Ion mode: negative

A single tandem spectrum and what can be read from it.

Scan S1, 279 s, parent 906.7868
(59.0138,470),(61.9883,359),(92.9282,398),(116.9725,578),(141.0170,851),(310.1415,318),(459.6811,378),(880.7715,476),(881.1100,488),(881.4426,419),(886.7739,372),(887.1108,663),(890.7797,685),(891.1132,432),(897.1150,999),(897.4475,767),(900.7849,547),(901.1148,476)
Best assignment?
No confident formula. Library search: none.
